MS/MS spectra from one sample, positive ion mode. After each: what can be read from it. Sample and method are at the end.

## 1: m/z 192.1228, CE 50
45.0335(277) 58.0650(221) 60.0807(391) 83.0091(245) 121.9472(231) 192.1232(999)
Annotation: Ion C8H18NO4+, likely [M+H]+ of C8H17NO4; structure open. tR 433 s.
Annotated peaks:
  m/z 192.1232 C8H18NO4+ precursor
  m/z 60.0807 C3H10N+ loss of C5H8O4
  m/z 58.0650 C3H8N+ loss of C5H10O4
  m/z 45.0335 C2H5O+ loss of C6H13NO3

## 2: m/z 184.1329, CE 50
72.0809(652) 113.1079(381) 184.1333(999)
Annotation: Ion C10H18NO2+, likely [M+H]+ of C10H17NO2; structure open. The spectrum may be mixed. tR 434 s.
Annotated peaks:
  m/z 184.1333 C10H18NO2+ precursor
  m/z 72.0809 C4H10N+ loss of C6H8O2

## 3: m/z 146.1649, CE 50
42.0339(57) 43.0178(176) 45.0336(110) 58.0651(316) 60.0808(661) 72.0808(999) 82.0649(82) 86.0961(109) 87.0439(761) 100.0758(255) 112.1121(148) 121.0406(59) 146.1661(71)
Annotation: [M+H]+ of C7H19N3, probably spermidine, NCCCCNCCCN. Class: Organonitrogen compounds. The spectrum may be mixed. tR 433 s.
Chance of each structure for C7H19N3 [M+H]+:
  spermidine, NCCCCNCCCN 0.90
  none of these 0.10
Annotated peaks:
  m/z 146.1661 C7H20N3+ precursor
  m/z 86.0961 C5H12N+ loss of C2H8N2
  m/z 72.0808 C4H10N+ from *CCCCN
  m/z 60.0808 C3H10N+ loss of C4H10N2
  m/z 58.0651 C3H8N+ loss of C4H12N2
  m/z 42.0339 C2H4N+ loss of C5H16N2

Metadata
Organism or sample type: Homo sapiens (uninfected)
MS platform: Thermo Orbitrap Exploris 240
Dose: 41 µM
Time: 8 h
Material: red blood cells
Health: uninfected
Sample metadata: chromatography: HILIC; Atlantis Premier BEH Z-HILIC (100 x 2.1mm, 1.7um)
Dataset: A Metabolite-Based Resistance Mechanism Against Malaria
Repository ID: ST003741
